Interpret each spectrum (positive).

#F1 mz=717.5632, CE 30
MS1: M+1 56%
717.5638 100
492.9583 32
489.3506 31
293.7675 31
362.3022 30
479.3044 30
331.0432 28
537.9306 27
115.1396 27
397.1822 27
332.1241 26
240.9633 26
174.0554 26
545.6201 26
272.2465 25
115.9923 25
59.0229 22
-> The ion is C42H78NaO7+. This ion alone may not settle the call. Much of the strong signal is not assigned to this ion. It comes off at 1278 s.

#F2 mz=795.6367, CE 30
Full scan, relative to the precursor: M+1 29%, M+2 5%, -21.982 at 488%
612.5726 100
736.5487 51
86.0965 39 C5H12N+
74.0963 34 C4H12N+
146.9817 32 C2H5NaO4P+
701.8612 20
97.0154 20
92.0078 18
303.0775 18
176.0873 15
-> Likely the lipid SM 39:1;O2 (C44H89N2O6P, [M+Na]+). This ion alone may not settle the call. Estimated probability 0.85. It comes off at 1279 s.

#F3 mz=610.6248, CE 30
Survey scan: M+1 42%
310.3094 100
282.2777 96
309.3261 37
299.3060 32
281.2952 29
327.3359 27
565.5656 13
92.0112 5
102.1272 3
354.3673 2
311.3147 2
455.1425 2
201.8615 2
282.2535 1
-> Neutral losses: C2H7N to 565.5656. Ranked ion formulas (unconfirmed): C38H80N3O2+, score 0.78. Under C38H80N3O2+: fragment formulas: 565.5656 C36H73N2O2+, 327.3359 C20H43N2O+, 310.3094 C20H40NO+, 309.3261 C20H41N2+, 299.3060 C18H39N2O+, 282.2777 C18H36NO+, 281.2952 C18H37N2+. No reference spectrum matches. It comes off at 1280 s.

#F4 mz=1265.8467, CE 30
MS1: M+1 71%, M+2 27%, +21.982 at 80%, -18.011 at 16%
264.2676 100 C18H34N+
632.6306 13
282.2787 10 C18H36NO+
252.2675 9 C17H34N+
274.0933 6
92.0104 5
614.6197 5
278.2834 3
602.6227 3
368.3883 2
292.1021 2
121.1000 2
983.5811 2
167.0335 2
987.6339 2
911.1165 2
395.2376 2
948.6757 2
202.8288 2
131.9257 2
102.9563 2
165.9457 2
-> Tentatively GM3 d18:1/24:0, CCCCCCCCCCCCCC=CC(O)C(COC1OC(CO)C(OC2OC(CO)C(O)C(OC3(C(=O)O)CC(O)C(NC(C)=O)C(C(O)C(O)CO)O3)C2O)C(O)C1O)NC(=O)CCCCCCCCCCCCCCCCCCCCCCC or a related isomer (C65H120N2O21, [M+H]+). Likely class: Sphingolipids. Estimated probability 0.62. It comes off at 1281 s.
Chance of each structure for C65H120N2O21 [M+H]+: GM3 d18:1/24:0, CCCCCCCCCCCCCC=CC(O)C(COC1OC(CO)C(OC2OC(CO)C(O)C(OC3(C(=O)O)CC(O)C(NC(C)=O)C(C(O)C(O)CO)O3)C2O)C(O)C1O)NC(=O)CCCCCCCCCCCCCCCCCCCCCCC: 62%; something else: 38%

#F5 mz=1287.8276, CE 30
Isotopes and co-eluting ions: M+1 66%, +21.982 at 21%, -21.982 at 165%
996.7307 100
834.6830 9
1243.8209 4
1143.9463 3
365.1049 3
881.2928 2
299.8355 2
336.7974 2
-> Tentatively GM3 d20:1/22:0, CCCCCCCCCCCCCCCC=CC(O)C(COC1OC(CO)C(OC2OC(CO)C(O)C(OC3(C(=O)O)CC(O)C(NC(C)=O)C(C(O)C(O)CO)O3)C2O)C(O)C1O)NC(=O)CCCCCCCCCCCCCCCCCCCCC or a related isomer (C65H120N2O21, [M+Na]+). Estimated probability 0.51. It comes off at 1283 s.
Chance of each structure for C65H120N2O21 [M+Na]+: GM3 d18:1/24:0, CCCCCCCCCCCCCC=CC(O)C(COC1OC(CO)C(OC2OC(CO)C(O)C(OC3(C(=O)O)CC(O)C(NC(C)=O)C(C(O)C(O)CO)O3)C2O)C(O)C1O)NC(=O)CCCCCCCCCCCCCCCCCCCCCCC: 14%; CCCCCCCCCCCCCCCCCCCCCC=CC(O)C(COC1OC(CO)C(OC2OC(CO)C(O)C(OC3(C(=O)O)CC(O)C(NC(C)=O)C(C(O)C(O)CO)O3)C2O)C(O)C1O)NC(=O)CCCCCCCCCCCCCCC: 5%; CCCCCCCCCCCCCCCCCCCC=CC(O)C(COC1OC(CO)C(OC2OC(CO)C(O)C(OC3(C(=O)O)CC(O)C(NC(C)=O)C(C(O)C(O)CO)O3)C2O)C(O)C1O)NC(=O)CCCCCCCCCCCCCCCCC: 4%; GM3 d20:1/22:0, CCCCCCCCCCCCCCCC=CC(O)C(COC1OC(CO)C(OC2OC(CO)C(O)C(OC3(C(=O)O)CC(O)C(NC(C)=O)C(C(O)C(O)CO)O3)C2O)C(O)C1O)NC(=O)CCCCCCCCCCCCCCCCCCCCC: 3%; something else: 74%

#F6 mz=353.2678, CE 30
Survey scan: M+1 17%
95.0853 100 C7H11+
69.0698 82 C5H9+
353.2666 79 C21H37O4+ precursor
92.0071 70
67.0542 59 C5H7+
83.0856 58 C6H11+
81.0698 58 C6H9+
121.1012 50 C9H13+
107.0856 40 C8H11+
109.1009 39 C8H13+
123.1171 37 C9H15+
181.0174 37
119.9796 34
62.0741 31
50.9474 31
61.9609 30
115.0184 29
-> Ion formula probably C21H37O4+. Estimated probability 0.80. It comes off at 1284 s.

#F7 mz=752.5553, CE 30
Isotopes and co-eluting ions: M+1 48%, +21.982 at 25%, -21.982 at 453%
264.2681 100 C18H34N+
120.9658 79
164.0074 68 C2H8NNaO4P+
95.0853 35 C7H11+
307.2987 27 C21H39O+
709.5063 25
250.2527 25 C17H32N+
67.0541 22 C5H7+
88.1118 21 C5H14N+
481.3800 17 C29H54O3P+
81.0698 17 C6H9+
97.0974 17
69.0336 16 C4H5O+
459.9874 15
609.2862 14
57.0700 14 C4H9+
69.0696 14 C5H9+
83.0852 14 C6H11+
339.1604 14
79.0543 14 C6H7+
121.1011 14 C9H13+
97.0638 13 C6H9O+
-> Likely the lipid PE O-36:2 (C41H80NO7P, [M+Na]+). Estimated probability 0.73. It comes off at 1286 s.

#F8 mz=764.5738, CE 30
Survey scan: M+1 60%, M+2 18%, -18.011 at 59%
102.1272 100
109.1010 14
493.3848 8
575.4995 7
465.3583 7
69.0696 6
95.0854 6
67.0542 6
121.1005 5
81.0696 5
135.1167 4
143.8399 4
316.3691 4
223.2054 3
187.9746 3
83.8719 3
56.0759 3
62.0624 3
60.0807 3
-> Low-mass fragments fit 121.1005 C9H13+, 109.1010 C8H13+, 102.1272 C6H16N+, 95.0854 C7H11+, 69.0696 C5H9+, 67.0542 C5H7+. Formula: undetermined. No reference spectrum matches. It comes off at 1287 s.

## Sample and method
Species: Mus musculus
MS platform: Thermo Q Exactive Orbitrap
Preparation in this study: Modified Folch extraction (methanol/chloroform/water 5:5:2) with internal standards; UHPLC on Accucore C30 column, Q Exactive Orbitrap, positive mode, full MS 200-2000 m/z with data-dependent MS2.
Sample: strain: 3T3-L1; treatment: odd-chain fatty acid mix (FA 15:0, FA 17:0); material: differentiated adipocytes (cultured cells); dose: 100 uM; time: 96 h; genotype: wild type
Data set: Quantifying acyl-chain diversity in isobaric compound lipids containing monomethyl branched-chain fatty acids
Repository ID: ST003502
